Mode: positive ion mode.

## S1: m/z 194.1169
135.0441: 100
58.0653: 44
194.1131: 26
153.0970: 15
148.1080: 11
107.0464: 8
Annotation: [M]+ of C11H16NO2; best candidate, uncertain: (4-carboxyphenyl)methyl-trimethylazanium, C[N+](C)(C)Cc1ccc(C(=O)O)cc1. Confidence 0.57. RT = 101.2 min.
Ranked candidates for C11H16NO2 [M]+: (4-carboxyphenyl)methyl-trimethylazanium, C[N+](C)(C)Cc1ccc(C(=O)O)cc1 (0.57) | (3-carboxyphenyl)methyl-trimethylazanium, C[N+](C)(C)Cc1cccc(C(=O)O)c1 (0.06) | other (0.37)
Peaks: m/z 135.0441 C8H7O2+ (loss of C3H9N) | m/z 58.0653 C3H8N+

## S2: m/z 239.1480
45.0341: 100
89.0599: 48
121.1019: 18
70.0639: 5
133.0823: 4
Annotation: [M+H]+ of C10H22O6; best candidate, uncertain: pentaethylene glycol, OCCOCCOCCOCCOCCO. Likely class: Organooxygen compounds. Confidence 0.65. RT = 94.8 min.
Ranked candidates for C10H22O6 [M+H]+: pentaethylene glycol, OCCOCCOCCOCCOCCO (0.65) | other (0.35)
Peaks: m/z 121.1019 C9H13+ | m/z 89.0599 C4H9O2+ | m/z 45.0341 C2H5O+

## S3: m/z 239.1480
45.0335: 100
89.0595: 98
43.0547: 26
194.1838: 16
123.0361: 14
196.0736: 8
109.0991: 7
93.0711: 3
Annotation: [M+H]+ of C10H22O6; best candidate, uncertain: pentaethylene glycol, OCCOCCOCCOCCOCCO. Likely class: Organooxygen compounds. Confidence 0.63. RT = 95.4 min.
Ranked candidates for C10H22O6 [M+H]+: pentaethylene glycol, OCCOCCOCCOCCOCCO (0.63) | other (0.37)
Peaks: m/z 89.0595 C4H9O2+ | m/z 45.0335 C2H5O+ | m/z 43.0547 C3H7+

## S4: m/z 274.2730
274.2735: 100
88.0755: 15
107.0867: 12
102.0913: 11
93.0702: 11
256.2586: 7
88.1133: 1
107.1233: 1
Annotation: Tentatively Lauryldiethanolamine, CCCCCCCCCCCCN(CCO)CCO or a related isomer (C16H35NO2, [M+H]+). Confidence 0.53. RT = 102.3 min.
Ranked candidates: Lauryldiethanolamine, CCCCCCCCCCCCN(CCO)CCO as [M+H]+ (0.53) | Palmitic acid, CCCCCCCCCCCCCCCC(=O)O as [M+NH4]+ (0.21) | other (0.26)
Peaks: m/z 274.2735 C16H36NO2+ (precursor) | m/z 107.0867 C8H11+ | m/z 102.0913 C5H12NO+ | m/z 93.0702 C7H9+ | m/z 88.0755 C4H10NO+

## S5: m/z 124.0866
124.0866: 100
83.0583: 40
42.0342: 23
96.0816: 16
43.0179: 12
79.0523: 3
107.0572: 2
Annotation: Ion formula C6H10N3+; adduct and structure open. This scan alone may not settle the call. RT = 97.5 min

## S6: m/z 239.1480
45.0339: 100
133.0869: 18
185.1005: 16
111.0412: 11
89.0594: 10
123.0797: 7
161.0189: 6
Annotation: [M+H]+ of C10H22O6; probably pentaethylene glycol, OCCOCCOCCOCCOCCO or a near isomer. Likely class: Organooxygen compounds. Confidence 0.81. RT = 96.1 min.
Ranked candidates for C10H22O6 [M+H]+: pentaethylene glycol, OCCOCCOCCOCCOCCO (0.31) | other (0.69)
Peaks: m/z 133.0869 C6H13O3+ | m/z 123.0797 C8H11O+ | m/z 89.0594 C4H9O2+ | m/z 45.0339 C2H5O+

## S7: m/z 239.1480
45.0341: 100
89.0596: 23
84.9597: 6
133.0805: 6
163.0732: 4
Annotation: [M+H]+ of C10H22O6; probably pentaethylene glycol, OCCOCCOCCOCCOCCO or a near isomer. Confidence 0.84. RT = 98.0 min.
Ranked candidates for C10H22O6 [M+H]+: pentaethylene glycol, OCCOCCOCCOCCOCCO (0.32) | other (0.68)
Peaks: m/z 89.0596 C4H9O2+ | m/z 45.0341 C2H5O+

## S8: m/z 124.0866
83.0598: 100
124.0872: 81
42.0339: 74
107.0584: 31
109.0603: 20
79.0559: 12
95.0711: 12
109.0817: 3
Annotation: Ion formula C6H10N3+; adduct and structure open. This scan alone may not settle the call. Confidence 0.97. RT = 105.5 min.
Peaks: m/z 124.0872 C6H10N3+ (precursor) | m/z 83.0598 C4H7N2+ (loss of C2H3N) | m/z 42.0339 C2H4N+ (loss of C4H6N2)

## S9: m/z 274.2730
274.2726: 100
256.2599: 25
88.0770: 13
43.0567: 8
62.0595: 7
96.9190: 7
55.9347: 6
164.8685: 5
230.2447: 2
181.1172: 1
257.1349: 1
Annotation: Tentative composition C16H36NO2+. RT = 101.2 min

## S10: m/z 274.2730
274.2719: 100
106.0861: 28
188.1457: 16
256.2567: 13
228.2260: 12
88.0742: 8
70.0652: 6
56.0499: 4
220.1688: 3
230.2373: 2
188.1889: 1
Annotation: Tentatively Lauryldiethanolamine, CCCCCCCCCCCCN(CCO)CCO or a related isomer (C16H35NO2, [M+H]+). RT = 99.6 min

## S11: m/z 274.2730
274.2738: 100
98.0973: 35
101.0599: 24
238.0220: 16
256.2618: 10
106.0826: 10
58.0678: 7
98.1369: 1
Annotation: Tentative composition C16H36NO2+. Confidence 0.85. RT = 110.5 min.
Ranked candidates: 1-[decyl(2-hydroxypropyl)amino]propan-2-ol, CCCCCCCCCCN(CC(C)O)CC(C)O as [M+H]+ (0.14) | Palmitic acid, CCCCCCCCCCCCCCCC(=O)O as [M+NH4]+ (0.07) | other (0.79)
Peaks: m/z 274.2738 C16H36NO2+ (precursor) | m/z 256.2618 C16H34NO+ (loss of H2O) | m/z 101.0599 C5H9O2+ | m/z 98.0973 C6H12N+

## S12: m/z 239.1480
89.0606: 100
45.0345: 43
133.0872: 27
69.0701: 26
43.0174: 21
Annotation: [M+H]+ of C10H22O6; best candidate, uncertain: pentaethylene glycol, OCCOCCOCCOCCOCCO. Likely class: Organooxygen compounds. This scan alone may not settle the call. Confidence 0.59. RT = 96.9 min.
Ranked candidates for C10H22O6 [M+H]+: pentaethylene glycol, OCCOCCOCCOCCOCCO (0.59) | other (0.41)
Peaks: m/z 89.0606 C4H9O2+ | m/z 69.0701 C5H9+ | m/z 45.0345 C2H5O+ | m/z 43.0174 C2H3O+

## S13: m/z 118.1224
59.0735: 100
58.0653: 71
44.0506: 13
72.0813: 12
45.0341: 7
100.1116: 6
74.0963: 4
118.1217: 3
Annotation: [M+H]+ of C6H15NO, probably N,N-Diethylethanolamine, CCN(CC)CCO. Likely class: Organonitrogen compounds. Confidence 0.80. RT = 94.9 min.
Ranked candidates for C6H15NO [M+H]+: N,N-Diethylethanolamine, CCN(CC)CCO (0.80) | other (0.20)
Peaks: m/z 118.1217 C6H16NO+ (precursor) | m/z 100.1116 C6H14N+ (loss of H2O) | m/z 72.0813 C4H10N+ (loss of C2H6O) | m/z 58.0653 C3H8N+ (loss of C3H8O) | m/z 45.0341 C2H5O+ (loss of C4H11N) | m/z 44.0506 C2H6N+ (loss of C4H10O)

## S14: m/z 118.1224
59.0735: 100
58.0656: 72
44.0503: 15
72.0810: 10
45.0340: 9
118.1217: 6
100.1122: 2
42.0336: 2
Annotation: [M+H]+ of C6H15NO, probably N,N-Diethylethanolamine, CCN(CC)CCO. Likely class: Organonitrogen compounds. Confidence 0.80. RT = 96.3 min.
Ranked candidates for C6H15NO [M+H]+: N,N-Diethylethanolamine, CCN(CC)CCO (0.80) | other (0.20)
Peaks: m/z 118.1217 C6H16NO+ (precursor) | m/z 72.0810 C4H10N+ (loss of C2H6O) | m/z 58.0656 C3H8N+ (loss of C3H8O) | m/z 45.0340 C2H5O+ (loss of C4H11N) | m/z 44.0503 C2H6N+ (loss of C4H10O)

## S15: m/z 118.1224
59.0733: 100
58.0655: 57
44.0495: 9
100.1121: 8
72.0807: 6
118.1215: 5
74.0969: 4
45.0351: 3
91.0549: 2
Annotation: [M+H]+ of C6H15NO, probably N,N-Diethylethanolamine, CCN(CC)CCO. Likely class: Organonitrogen compounds. Confidence 0.85. RT = 95.6 min.
Ranked candidates for C6H15NO [M+H]+: N,N-Diethylethanolamine, CCN(CC)CCO (0.85) | other (0.15)
Peaks: m/z 118.1215 C6H16NO+ (precursor) | m/z 100.1121 C6H14N+ (loss of H2O) | m/z 74.0969 C4H12N+ (loss of C2H4O) | m/z 72.0807 C4H10N+ (loss of C2H6O) | m/z 58.0655 C3H8N+ (loss of C3H8O) | m/z 44.0495 C2H6N+ (loss of C4H10O)

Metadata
Source: Homo sapiens
Acquired on: 6545 Q-TOF LC/MS
Title: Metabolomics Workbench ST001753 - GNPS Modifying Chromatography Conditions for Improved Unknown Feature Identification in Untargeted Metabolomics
Keywords: GNPS
